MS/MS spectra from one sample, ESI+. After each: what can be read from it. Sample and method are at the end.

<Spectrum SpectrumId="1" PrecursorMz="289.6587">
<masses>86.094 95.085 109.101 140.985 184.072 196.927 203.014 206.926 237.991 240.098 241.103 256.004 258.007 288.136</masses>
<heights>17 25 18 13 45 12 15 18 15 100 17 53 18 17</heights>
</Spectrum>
Not annotated. Observed at 519 s.

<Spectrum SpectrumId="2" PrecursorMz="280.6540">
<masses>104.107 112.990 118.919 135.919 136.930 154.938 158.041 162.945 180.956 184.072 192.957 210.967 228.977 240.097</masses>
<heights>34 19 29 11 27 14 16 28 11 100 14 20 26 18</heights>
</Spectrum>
Likely inorganic or metal-containing ion. Observed at 519 s.

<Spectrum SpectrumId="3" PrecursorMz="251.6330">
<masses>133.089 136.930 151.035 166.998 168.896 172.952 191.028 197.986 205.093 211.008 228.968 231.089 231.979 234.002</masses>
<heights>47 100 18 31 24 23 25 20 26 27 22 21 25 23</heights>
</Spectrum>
Likely inorganic or metal-containing ion. A better scan would help confirm this. Observed at 529 s.

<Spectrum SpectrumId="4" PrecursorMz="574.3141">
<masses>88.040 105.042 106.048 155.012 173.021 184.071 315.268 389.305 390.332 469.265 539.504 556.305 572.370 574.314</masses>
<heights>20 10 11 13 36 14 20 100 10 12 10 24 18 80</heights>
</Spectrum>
Probably LPS 22:4, C28H48NO9P, as [M+H]+. Observed at 530 s.
Annotated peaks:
88.040: C3H6NO2+
173.021: C3H10O6P+
184.071: C9H12O4+•
574.314: C28H49NO9P+ precursor

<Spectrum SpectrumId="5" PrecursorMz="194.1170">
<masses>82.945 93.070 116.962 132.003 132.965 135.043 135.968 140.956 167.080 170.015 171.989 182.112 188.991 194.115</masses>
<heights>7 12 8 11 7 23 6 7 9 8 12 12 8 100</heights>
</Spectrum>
Neutral losses: C3H9N to 135.043. Small ions: 93.070 C7H9+. Observed at 531 s.

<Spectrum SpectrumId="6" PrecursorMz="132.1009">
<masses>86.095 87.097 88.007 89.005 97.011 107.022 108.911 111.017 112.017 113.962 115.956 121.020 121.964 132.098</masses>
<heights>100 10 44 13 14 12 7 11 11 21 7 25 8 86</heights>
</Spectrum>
Neutral losses: CH2O2 to 86.095. Small ions: 86.095 C5H12N+. Observed at 534 s.

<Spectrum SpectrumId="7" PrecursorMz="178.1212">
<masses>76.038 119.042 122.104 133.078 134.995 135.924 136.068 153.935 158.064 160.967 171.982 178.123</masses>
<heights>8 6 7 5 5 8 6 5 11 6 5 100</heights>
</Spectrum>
Ion formula probably C11H16NO+. A better scan would help confirm this. Observed at 548 s.

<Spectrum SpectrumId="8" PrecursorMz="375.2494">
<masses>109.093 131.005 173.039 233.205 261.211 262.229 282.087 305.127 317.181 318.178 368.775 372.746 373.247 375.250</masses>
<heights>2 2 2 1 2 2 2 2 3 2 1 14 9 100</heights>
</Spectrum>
The ion is C21H36NaO4+. Another ion of the same compound would help confirm this. Observed at 562 s.

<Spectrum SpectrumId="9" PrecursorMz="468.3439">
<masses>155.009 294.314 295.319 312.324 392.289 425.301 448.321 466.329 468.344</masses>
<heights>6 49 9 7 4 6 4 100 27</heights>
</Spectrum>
The ion is C23H51NO6P+. Observed at 563 s.

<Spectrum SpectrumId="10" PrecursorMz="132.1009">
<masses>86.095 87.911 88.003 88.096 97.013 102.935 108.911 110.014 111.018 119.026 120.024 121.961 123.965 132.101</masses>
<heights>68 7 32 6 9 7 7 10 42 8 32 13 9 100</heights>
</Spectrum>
Ion C6H14NO2+, likely [M+H]+ of C6H13NO2; structure open. Observed at 571 s.

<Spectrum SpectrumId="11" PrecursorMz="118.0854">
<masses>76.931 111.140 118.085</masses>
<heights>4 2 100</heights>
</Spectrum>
Ion formula probably C5H12NO2+. A better scan would help confirm this. Observed at 572 s.

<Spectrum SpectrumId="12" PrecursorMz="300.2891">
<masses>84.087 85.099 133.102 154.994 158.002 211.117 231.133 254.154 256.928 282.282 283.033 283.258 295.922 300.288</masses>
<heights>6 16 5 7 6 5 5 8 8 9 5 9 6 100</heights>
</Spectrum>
The ion is C18H38NO2+. Observed at 579 s.

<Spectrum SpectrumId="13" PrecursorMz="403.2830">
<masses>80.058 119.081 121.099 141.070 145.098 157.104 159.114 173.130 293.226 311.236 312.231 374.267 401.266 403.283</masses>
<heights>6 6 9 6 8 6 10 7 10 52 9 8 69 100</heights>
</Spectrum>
Ion formula probably C25H39O4+. Observed at 586 s.

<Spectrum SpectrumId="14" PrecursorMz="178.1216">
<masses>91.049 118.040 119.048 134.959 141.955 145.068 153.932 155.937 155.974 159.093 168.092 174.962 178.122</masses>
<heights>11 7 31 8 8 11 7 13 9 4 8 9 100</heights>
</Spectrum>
Ion formula probably C11H16NO+. A better scan would help confirm this. Observed at 597 s.

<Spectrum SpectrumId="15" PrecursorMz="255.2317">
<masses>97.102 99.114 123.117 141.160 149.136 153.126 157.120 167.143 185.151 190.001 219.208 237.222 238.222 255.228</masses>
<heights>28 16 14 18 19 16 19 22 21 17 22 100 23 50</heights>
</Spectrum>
The ion is C16H31O2+. Observed at 610 s.

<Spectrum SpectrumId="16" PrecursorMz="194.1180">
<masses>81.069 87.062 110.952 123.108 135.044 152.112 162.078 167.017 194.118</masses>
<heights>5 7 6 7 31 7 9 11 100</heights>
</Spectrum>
Neutral losses: C3H9N to 135.044. Small ions: 81.069 C6H9+. Observed at 615 s.

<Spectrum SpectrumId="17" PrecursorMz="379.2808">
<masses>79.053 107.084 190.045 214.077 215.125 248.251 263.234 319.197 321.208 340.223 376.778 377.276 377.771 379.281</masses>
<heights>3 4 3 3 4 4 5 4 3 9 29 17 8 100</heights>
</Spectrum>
The ion is C21H40NaO4+. Another ion of the same compound would help confirm this. Observed at 620 s.

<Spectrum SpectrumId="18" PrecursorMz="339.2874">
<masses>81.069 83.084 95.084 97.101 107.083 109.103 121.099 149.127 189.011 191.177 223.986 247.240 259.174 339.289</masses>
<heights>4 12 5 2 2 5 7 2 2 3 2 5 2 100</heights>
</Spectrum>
Ion C21H39O3+, likely [M+H]+ of C21H38O3; structure open. Observed at 620 s.

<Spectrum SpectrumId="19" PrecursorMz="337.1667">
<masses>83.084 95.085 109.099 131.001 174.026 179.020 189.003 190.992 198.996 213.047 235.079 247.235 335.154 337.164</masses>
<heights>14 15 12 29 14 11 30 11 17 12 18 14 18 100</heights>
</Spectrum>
Small ions: 95.085 C7H11+. Observed at 627 s.

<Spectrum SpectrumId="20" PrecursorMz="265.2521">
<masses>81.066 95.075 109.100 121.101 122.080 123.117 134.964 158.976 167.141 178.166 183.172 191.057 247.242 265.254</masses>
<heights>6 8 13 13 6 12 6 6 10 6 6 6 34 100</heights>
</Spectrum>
Neutral losses: H2O to 247.242. Candidate ion formulas, none certain: C18H33O+ (40% of fragment height). If C18H33O+: assigned ions: 247.242 C18H31+, 167.141 C11H19O+, 123.117 C9H15+, 121.101 C9H13+, 109.100 C8H13+. Observed at 629 s.

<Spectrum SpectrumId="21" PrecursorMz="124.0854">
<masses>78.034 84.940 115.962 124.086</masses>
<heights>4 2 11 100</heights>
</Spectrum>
Likely inorganic or metal-containing ion. A better scan would help confirm this. Observed at 641 s.

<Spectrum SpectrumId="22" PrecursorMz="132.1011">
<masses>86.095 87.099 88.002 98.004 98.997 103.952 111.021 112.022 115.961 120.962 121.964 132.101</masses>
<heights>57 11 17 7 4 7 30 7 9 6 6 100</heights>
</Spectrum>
Ion C6H14NO2+, likely [M+H]+ of C6H13NO2; structure open. Observed at 643 s.

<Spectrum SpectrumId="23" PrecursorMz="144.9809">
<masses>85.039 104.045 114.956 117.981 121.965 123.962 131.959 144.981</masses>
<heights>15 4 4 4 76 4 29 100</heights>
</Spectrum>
Likely inorganic or metal-containing ion. Observed at 645 s.

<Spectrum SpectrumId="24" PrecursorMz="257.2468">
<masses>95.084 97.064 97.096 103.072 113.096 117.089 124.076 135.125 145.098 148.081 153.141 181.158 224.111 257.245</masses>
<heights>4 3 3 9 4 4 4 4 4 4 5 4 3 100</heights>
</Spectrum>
Ion C16H33O2+, likely [M+H]+ of C16H32O2; structure open. Observed at 652 s.

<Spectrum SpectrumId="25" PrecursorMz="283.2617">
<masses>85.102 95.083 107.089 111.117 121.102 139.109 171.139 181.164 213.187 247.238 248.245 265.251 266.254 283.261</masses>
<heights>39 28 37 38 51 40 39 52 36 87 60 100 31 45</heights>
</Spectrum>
The ion is C18H35O2+. Observed at 661 s.

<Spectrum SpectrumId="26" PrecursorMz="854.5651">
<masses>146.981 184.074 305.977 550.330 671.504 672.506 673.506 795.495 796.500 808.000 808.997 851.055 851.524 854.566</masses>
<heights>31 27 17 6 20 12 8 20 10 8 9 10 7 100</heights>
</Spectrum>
Ion C48H82NNaO8P+, likely [M+Na]+ of C48H82NO8P; structure open. Observed at 681 s.
Annotated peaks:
146.981: C2H5NaO4P+
184.074: C12H10NO+
796.500: C45H74NaO8P+•
854.566: C48H82NNaO8P+ precursor

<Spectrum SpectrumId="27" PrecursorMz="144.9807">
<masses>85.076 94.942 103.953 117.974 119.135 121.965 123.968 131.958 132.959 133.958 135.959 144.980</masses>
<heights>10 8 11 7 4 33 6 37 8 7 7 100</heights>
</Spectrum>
Reads as iron adduct ion (FeC3H7NO2+). Observed at 685 s.

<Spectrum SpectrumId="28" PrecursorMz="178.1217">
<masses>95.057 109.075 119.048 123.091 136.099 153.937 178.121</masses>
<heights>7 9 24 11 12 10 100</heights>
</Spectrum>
The ion is C11H16NO+. A better scan would help confirm this. Observed at 686 s.

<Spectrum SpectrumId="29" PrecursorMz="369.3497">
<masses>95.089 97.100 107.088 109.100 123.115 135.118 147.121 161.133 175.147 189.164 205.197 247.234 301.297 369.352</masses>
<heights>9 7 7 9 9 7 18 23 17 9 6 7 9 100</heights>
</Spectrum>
Small ions: 109.100 C8H13+, 97.100 C7H13+. Observed at 688 s.

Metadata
Species: Mus musculus
Instrument: Bruker impact HD (Q-TOF)
Preparation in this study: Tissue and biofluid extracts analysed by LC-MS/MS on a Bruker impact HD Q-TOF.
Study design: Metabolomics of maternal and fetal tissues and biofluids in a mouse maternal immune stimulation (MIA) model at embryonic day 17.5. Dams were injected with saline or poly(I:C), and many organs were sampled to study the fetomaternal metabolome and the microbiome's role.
Sample: time: embryonic day 17.5
Dataset: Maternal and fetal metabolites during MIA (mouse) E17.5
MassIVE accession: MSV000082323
